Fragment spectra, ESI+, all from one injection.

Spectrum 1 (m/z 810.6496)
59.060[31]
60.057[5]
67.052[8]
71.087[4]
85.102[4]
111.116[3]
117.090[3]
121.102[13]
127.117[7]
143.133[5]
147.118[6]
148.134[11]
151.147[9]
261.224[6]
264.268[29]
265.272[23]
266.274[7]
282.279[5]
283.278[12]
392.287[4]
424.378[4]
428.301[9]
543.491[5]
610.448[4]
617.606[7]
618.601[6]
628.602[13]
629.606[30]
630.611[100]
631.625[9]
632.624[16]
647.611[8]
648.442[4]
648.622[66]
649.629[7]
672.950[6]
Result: By mass alone: 148.134 C7H18NO2+, 121.102 C9H13+, 59.060 C2H7N2+. RT 11.8 min. Energy setting: 20.

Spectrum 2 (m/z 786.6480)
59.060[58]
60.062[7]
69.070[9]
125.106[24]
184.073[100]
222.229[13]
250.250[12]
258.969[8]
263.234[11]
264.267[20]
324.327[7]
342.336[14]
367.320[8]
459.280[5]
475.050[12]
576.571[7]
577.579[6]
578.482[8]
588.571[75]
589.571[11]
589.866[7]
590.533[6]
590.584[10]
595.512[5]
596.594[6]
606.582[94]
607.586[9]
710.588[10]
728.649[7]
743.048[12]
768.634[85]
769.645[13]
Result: Neutral losses: H2O to 768.634, C6H12O6 to 606.582. By mass alone: 69.070 C5H9+, 59.060 C2H7N2+. RT 11.7 min. Energy setting: 20.

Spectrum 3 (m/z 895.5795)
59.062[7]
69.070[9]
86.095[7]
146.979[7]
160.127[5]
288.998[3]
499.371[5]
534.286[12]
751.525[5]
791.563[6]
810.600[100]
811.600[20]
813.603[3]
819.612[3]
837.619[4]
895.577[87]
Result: By mass alone: 86.095 C5H12N+, 69.070 C5H9+, 59.062 C2H7N2+. RT 11.6 min. Energy setting: 20.

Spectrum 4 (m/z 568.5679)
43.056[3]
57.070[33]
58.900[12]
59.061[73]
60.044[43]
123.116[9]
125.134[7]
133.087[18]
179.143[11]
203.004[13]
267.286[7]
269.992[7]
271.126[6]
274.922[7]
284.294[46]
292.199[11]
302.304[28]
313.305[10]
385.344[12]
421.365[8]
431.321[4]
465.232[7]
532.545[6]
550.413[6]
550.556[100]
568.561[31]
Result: Peaks explained: 550.556 C36H72NO2+, 284.294 C18H38NO+. Probably Cer 36:0;O2, C36H73NO3, as [M+H]+. (p = 0.90). RT 11.7 min. Energy setting: 20.

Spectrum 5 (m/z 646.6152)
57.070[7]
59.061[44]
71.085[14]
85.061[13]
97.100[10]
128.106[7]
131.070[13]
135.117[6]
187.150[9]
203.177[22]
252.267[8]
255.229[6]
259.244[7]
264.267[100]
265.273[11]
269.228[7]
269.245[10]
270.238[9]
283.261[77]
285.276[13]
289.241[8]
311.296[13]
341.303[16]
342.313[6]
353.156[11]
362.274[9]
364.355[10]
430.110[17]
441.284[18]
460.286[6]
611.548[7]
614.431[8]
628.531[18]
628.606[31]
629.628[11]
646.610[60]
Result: Best ion formula, uncertain: C42H80NO3+. This spectrum alone may not be enough to confirm it. (p = 0.64). RT 11.9 min. Energy setting: 20.

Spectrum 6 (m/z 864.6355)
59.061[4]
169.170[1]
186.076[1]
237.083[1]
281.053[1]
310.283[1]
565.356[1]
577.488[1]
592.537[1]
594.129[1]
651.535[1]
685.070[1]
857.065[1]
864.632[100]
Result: By mass alone: 169.170 C10H21N2+, 59.061 C2H7N2+. RT 11.9 min. Energy setting: 20.

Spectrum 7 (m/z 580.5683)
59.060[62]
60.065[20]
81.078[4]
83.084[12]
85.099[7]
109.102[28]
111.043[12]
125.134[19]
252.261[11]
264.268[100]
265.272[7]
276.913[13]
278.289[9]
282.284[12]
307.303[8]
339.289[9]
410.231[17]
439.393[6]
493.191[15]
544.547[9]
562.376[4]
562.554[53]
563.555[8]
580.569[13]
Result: Fragments: 562.554 C37H72NO2+, 264.268 C18H34N+. Ion C37H74NO3+, likely [M+H]+ of C37H73NO3; structure open. Likely class: Sphingolipids. (p = 0.83). RT 11.8 min. Energy setting: 20.

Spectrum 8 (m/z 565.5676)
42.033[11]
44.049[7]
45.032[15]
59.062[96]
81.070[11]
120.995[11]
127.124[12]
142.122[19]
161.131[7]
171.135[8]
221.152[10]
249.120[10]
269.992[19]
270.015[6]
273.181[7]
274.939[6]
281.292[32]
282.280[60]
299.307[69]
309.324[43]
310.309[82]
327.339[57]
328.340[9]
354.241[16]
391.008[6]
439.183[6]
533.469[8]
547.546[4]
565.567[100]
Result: Fragments: 327.339 C20H43N2O+, 310.309 C20H40NO+, 309.324 C20H41N2+, 299.307 C18H39N2O+, 282.280 C18H36NO+, 59.062 C2H7N2+. Best ion formula, uncertain: C36H73N2O2+. (p = 0.64). RT 11.7 min. Energy setting: 20.
Ranked candidates for C36H72N2O2 [M+H]+: 0.38 N-[2-(hexadecanoylamino)ethyl]octadecanamide, CCCCCCCCCCCCCCCCCC(=O)NCCNC(=O)CCCCCCCCCCCCCCC; 0.07 N-[4-(hexadecanoylamino)butyl]hexadecanamide, CCCCCCCCCCCCCCCC(=O)NCCCCNC(=O)CCCCCCCCCCCCCCC; 0.55 not listed

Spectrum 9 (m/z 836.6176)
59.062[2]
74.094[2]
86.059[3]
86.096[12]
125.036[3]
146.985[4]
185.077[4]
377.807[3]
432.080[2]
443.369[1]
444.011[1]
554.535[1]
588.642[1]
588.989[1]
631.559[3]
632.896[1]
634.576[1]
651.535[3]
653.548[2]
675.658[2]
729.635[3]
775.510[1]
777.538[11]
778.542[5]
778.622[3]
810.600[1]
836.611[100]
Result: Main product ions: 777.538 C43H79NaO8P+, 588.642 C41H82N+, 185.077 C7H14NaO4+, 146.985 C4H4O4P+, 86.096 C5H12N+, 86.059 C4H8NO+. Tentatively the lipid PC 38:2 (C46H88NO8P, [M+Na]+). (p = 0.57). RT 11.6 min. Energy setting: 20.

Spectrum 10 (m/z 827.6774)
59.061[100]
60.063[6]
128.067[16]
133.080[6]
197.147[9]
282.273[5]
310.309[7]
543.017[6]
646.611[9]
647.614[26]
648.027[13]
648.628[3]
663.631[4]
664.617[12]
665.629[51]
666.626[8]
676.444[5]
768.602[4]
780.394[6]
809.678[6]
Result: Best ion formula, uncertain: C47H91N2O9+. This ion alone may not settle the call. (p = 0.70). RT 11.8 min. Energy setting: 20.

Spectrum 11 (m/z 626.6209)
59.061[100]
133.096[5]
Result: Tentative formulas, best first: C38H80N3O3+ 0.64. Under C38H80N3O3+: main product ions: 133.096 C5H13N2O2+, 59.061 C2H7N2+. RT 11.7 min. Energy setting: 20.

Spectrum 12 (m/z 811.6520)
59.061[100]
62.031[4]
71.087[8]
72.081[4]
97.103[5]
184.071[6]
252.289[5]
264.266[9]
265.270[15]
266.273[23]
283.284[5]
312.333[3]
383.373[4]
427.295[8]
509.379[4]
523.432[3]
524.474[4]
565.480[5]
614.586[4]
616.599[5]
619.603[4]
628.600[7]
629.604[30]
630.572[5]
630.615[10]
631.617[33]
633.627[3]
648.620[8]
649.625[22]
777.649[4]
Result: By mass alone: 71.087 C5H11+, 59.061 C2H7N2+. RT 11.9 min. Energy setting: 20.

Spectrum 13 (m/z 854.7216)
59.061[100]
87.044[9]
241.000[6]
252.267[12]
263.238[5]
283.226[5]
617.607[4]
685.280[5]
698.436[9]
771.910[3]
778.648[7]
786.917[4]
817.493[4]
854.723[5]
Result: By mass alone: 87.044 C4H7O2+, 59.061 C2H7N2+. RT 11.8 min. Energy setting: 20.

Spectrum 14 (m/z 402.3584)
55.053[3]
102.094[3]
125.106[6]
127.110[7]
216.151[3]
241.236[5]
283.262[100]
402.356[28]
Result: Tentative formulas, best first: C23H48NO4+ 0.75. Under C23H48NO4+: assigned ions: 283.262 C18H35O2+, 127.110 C8H15O+. RT 11.8 min. Energy setting: 20.

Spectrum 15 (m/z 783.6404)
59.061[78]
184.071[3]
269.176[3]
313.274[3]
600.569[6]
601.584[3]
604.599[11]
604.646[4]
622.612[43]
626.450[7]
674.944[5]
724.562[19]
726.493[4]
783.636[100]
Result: Neutral losses: C3H9N to 724.562. By mass alone: 59.061 C2H7N2+. RT 11.7 min. Energy setting: 20.

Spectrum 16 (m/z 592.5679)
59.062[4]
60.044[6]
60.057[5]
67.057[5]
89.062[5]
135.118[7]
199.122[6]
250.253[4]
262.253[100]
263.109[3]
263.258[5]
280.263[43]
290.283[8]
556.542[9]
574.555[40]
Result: Assigned ions: 574.555 C38H72NO2+, 280.263 C18H34NO+, 262.253 C18H32N+. Tentatively the lipid Cer 38:2;O2 (C38H73NO3, [M+H]+). (p = 0.67). RT 11.6 min. Energy setting: 20.

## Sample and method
Source given for the study: Mesocricetus auratus
Instrument: Agilent 6545 QTOF
This injection: material: Brain; chromatography: Reversed phase; Agilent InfinityLab Poroshell 120 EC-C18 (100 x 3mm,2.7um)
Dataset: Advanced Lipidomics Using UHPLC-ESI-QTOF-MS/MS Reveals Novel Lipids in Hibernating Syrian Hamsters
